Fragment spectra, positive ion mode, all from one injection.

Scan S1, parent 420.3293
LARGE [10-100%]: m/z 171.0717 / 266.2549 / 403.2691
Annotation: Best ion formula, uncertain: C22H46NO6+. A better scan would help confirm this. Much of the strong signal is not assigned to this ion. It comes off at 21.9 min.

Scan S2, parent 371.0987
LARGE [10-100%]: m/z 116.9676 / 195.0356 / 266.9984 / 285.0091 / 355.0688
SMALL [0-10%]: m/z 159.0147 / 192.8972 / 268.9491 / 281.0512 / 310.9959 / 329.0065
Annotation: Likely siloxane background ion. A better scan would help confirm this. It comes off at 21.9 min.

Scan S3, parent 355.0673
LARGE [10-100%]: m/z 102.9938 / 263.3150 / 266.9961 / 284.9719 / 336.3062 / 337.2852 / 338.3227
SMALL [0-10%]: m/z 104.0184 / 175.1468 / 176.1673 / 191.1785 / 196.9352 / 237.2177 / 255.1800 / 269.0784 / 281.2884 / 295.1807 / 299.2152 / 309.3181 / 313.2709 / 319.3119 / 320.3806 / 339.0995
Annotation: Likely siloxane background ion. A better scan would help confirm this. It comes off at 22.0 min.

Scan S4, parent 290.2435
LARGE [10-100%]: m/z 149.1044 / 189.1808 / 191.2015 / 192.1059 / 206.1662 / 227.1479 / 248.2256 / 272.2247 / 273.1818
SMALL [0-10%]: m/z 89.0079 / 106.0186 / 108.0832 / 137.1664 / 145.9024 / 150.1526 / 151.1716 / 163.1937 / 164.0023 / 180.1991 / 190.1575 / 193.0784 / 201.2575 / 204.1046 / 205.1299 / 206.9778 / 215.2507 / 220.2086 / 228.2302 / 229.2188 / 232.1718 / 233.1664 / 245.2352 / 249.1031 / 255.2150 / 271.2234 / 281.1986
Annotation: The ion is C17H33NNaO+. Another ion of the same compound would help confirm this. Much of the strong signal is not assigned to this ion. It comes off at 22.2 min.

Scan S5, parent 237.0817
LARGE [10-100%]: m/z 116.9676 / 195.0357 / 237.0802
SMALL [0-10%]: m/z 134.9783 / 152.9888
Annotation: Likely calcium adduct ion: CaC8H21O3S+. It comes off at 22.2 min.

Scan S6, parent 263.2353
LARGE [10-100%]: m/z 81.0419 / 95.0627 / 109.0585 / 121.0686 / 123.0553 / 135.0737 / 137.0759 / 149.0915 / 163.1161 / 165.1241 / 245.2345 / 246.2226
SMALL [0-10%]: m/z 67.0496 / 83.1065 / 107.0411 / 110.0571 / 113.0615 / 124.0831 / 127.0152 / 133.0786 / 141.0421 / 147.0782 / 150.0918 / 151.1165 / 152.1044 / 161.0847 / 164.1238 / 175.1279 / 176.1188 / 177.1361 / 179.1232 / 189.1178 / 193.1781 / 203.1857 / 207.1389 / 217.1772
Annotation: The ion is C18H31O+. A better scan would help confirm this. Much of the strong signal is not assigned to this ion. It comes off at 22.3 min.

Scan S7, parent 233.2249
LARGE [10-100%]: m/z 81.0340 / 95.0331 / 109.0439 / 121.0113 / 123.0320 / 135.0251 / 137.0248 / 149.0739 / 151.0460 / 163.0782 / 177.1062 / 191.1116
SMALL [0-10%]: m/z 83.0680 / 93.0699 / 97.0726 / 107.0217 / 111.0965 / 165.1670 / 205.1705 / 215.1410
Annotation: The ion is C17H29+. A better scan would help confirm this. Much of the strong signal is not assigned to this ion. It comes off at 22.4 min.

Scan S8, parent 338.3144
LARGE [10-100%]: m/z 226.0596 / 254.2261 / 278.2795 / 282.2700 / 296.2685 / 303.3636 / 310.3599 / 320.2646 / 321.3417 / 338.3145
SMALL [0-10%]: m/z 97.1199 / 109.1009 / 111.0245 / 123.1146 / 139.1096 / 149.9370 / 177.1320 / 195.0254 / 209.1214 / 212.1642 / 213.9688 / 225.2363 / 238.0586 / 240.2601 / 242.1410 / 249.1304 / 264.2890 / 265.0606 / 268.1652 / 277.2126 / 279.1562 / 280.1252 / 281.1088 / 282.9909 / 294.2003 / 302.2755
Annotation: Mass differences fit C3H6 to 296.2685. Fragments with one fitting formula: 109.1009 C8H13+. Formula: undetermined. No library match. It comes off at 22.4 min.

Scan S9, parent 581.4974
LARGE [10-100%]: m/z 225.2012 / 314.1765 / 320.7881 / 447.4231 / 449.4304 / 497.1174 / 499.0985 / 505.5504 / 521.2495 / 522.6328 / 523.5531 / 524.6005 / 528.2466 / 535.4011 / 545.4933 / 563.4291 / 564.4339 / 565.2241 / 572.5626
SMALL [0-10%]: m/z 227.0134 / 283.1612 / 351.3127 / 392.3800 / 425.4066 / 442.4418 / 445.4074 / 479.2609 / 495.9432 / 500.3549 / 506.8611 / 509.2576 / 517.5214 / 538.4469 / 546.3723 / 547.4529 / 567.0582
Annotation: Best ion formula, uncertain: C36H66N2NaO2+. Another ion of the same compound would help confirm this. Much of the strong signal is not assigned to this ion. It comes off at 22.4 min.

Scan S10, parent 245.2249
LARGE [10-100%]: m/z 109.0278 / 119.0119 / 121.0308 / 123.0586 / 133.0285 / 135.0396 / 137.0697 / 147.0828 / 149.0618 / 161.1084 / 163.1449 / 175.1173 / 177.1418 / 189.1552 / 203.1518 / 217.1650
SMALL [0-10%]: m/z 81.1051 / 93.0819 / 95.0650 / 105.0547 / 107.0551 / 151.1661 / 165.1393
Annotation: The ion is C18H29+. A better scan would help confirm this. Much of the strong signal is not assigned to this ion. It comes off at 22.5 min.

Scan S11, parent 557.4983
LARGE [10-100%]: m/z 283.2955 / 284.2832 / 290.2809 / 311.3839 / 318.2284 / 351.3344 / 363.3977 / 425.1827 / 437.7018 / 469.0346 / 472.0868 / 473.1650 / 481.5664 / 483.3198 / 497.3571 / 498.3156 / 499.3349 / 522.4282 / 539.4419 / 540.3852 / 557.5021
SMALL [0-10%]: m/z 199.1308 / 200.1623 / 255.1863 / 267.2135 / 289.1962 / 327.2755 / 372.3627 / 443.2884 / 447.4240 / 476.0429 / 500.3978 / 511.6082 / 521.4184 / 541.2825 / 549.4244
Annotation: Best ion formula, uncertain: C34H66N2NaO2+. Another ion of the same compound would help confirm this. Much of the strong signal is not assigned to this ion. It comes off at 22.6 min.

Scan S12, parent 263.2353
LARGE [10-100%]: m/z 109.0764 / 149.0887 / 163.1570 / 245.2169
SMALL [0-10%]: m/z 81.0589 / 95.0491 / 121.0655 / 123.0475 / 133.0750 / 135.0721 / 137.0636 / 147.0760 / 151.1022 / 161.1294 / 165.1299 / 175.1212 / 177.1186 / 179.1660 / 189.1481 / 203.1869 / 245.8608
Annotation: The ion is C18H31O+. A better scan would help confirm this. Much of the strong signal is not assigned to this ion. It comes off at 22.7 min.

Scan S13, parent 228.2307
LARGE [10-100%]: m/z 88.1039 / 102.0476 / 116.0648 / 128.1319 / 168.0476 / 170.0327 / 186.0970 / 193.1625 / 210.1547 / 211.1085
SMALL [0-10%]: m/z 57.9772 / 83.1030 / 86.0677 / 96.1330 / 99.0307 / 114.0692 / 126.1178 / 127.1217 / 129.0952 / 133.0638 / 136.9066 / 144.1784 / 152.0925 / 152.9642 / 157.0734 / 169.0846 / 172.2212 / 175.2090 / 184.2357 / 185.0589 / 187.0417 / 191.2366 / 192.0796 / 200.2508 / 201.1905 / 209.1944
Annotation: Best ion formula, uncertain: C14H30NO+. Much of the strong signal is not assigned to this ion. It comes off at 22.7 min.

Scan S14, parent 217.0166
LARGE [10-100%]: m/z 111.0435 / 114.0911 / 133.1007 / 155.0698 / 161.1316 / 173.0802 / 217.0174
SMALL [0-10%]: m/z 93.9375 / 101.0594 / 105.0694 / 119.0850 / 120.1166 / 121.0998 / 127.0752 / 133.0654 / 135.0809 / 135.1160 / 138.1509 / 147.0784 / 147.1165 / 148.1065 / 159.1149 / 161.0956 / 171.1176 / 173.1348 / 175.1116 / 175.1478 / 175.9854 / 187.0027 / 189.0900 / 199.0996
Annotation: Formula: undetermined. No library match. It comes off at 22.7 min.

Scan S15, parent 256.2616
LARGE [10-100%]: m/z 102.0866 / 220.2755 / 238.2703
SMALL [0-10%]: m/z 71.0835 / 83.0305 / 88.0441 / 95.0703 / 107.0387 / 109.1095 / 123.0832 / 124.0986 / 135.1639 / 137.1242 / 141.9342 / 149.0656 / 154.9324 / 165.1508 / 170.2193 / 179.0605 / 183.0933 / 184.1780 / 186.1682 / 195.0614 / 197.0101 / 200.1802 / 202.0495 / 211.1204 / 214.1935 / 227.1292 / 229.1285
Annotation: Best ion formula, uncertain: C16H34NO+. A better scan would help confirm this. Much of the strong signal is not assigned to this ion. It comes off at 22.8 min.

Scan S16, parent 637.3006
LARGE [10-100%]: m/z 393.0857 [C15H23O8P2+] / 525.1786 [C25H35O8P2+] / 581.2416 [C29H43O8P2+ (loss of C4H8)] / 637.3041 [precursor]
SMALL [0-10%]: m/z 337.0232 [C11H15O8P2+] / 469.1161 [C21H27O8P2+]
Annotation: Best ion formula, uncertain: C33H51O8P2+. Another ion of the same compound would help confirm this. It comes off at 22.8 min.

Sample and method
Source: Homo sapiens
Acquired on: LTQ Orbitrap Velos
Method: lipidomics, positive mode
Treatment: mock infection
Time: 24 hours
Material: Calu-3 2B4 cells
Project: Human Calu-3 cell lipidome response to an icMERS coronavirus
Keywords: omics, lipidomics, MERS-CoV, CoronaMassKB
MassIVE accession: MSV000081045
